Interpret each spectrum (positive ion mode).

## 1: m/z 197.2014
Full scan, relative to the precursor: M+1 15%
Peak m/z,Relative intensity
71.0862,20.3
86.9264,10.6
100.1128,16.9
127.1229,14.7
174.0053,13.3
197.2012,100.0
Ion C12H25N2+, likely [M+H]+ of C12H24N2; structure open. tR 4.9 min.

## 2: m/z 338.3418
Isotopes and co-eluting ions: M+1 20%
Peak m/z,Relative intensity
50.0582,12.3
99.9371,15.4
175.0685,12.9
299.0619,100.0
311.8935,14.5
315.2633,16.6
Ion formula C22H44NO+; adduct and structure open. This scan alone may not settle the call. Some main peaks are unassigned, so the spectrum may be mixed. tR 4.9 min.

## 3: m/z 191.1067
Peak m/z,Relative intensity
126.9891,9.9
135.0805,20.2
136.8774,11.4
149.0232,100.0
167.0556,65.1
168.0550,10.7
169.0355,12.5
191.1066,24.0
Likely siloxane background ion. This scan alone may not settle the call. The spectrum may be mixed. tR 4.9 min.

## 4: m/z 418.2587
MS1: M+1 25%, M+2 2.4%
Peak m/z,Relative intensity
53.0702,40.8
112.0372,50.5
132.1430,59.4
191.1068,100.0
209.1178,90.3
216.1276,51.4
Fragment formulas: 209.1178 C12H17O3+, 191.1068 C12H15O2+. Ion formula probably C24H36NO5+. tR 4.9 min.

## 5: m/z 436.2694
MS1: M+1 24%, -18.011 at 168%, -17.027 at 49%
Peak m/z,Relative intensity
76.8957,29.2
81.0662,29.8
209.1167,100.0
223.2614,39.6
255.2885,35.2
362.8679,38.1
Ion formula probably C24H38NO6+. This scan alone may not settle the call. Some main peaks are unassigned, so the spectrum may be mixed. tR 4.9 min.

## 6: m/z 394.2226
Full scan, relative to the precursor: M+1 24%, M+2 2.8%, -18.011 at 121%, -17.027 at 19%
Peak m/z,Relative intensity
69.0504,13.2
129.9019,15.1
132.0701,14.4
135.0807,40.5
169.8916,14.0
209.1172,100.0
Assigned ions: 209.1172 C12H17O3+, 135.0807 C9H11O+. [M+NH4]+ of C21H28O6, probably Bisphenol A bis(2,3-dihydroxypropyl) ether, CC(C)(c1ccc(OCC(O)CO)cc1)c1ccc(OCC(O)CO)cc1. Likely class: Benzene and substituted derivatives. tR 4.9 min.
Chance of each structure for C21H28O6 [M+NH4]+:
- Bisphenol A bis(2,3-dihydroxypropyl) ether, CC(C)(c1ccc(OCC(O)CO)cc1)c1ccc(OCC(O)CO)cc1: 0.85
- other: 0.15

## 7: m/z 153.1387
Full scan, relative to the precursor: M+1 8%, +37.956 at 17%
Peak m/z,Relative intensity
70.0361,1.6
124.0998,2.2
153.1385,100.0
Ion formula C9H17N2+; adduct and structure open. This scan alone may not settle the call. tR 4.9 min.

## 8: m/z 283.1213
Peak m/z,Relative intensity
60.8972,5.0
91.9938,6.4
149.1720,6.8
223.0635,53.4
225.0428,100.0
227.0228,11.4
Likely siloxane background ion. tR 5.0 min.

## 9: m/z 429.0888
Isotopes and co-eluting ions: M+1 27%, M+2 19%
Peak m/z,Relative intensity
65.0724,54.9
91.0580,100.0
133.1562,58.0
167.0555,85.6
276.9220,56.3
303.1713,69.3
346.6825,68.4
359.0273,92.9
Likely siloxane background ion. This scan alone may not settle the call. tR 5.0 min.

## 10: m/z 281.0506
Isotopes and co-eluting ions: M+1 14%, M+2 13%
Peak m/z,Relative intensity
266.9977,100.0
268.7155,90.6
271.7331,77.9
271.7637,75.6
Likely inorganic or metal-containing ion. tR 5.0 min.

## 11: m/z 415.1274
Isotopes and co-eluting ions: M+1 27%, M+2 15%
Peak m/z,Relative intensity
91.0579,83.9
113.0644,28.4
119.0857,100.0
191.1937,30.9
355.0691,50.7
Peaks explained: 355.0691 C19H12N2NaO4+, 119.0857 C9H11+. Ion formula probably C22H20N2NaO5+. tR 5.0 min.

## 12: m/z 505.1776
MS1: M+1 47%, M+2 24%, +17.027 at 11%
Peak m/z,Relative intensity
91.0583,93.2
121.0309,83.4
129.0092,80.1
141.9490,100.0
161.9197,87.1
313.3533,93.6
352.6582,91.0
Likely siloxane background ion. This scan alone may not settle the call. tR 5.0 min.

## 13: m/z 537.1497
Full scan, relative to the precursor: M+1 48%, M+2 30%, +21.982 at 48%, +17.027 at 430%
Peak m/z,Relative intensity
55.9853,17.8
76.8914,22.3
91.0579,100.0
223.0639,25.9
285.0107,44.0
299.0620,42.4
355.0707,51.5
Likely siloxane background ion. tR 5.0 min.

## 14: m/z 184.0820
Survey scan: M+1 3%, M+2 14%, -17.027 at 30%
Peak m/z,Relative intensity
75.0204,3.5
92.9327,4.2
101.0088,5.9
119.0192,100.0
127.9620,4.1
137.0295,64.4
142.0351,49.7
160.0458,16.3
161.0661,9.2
Probably not a sample metabolite as such: magnesium adduct ion, MgC7H14NO3+. tR 5.0 min.

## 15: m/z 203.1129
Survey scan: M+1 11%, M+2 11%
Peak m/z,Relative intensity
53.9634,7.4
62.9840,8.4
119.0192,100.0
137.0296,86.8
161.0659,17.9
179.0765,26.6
Probably not a sample metabolite as such: magnesium adduct ion, MgC8H19O4+. tR 5.0 min.

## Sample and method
Source: Homo sapiens
Acquired on: Thermo Scientific Q Exactive Orbitrap
Material: cerebrospinal fluid
Treatment: intracerebroventricular transplantation of allogeneic neural stem cells
Method: lipidomics positive mode
Time: 1 month after transplantation
Clinical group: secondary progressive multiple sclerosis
This injection: time group: FU1
Title: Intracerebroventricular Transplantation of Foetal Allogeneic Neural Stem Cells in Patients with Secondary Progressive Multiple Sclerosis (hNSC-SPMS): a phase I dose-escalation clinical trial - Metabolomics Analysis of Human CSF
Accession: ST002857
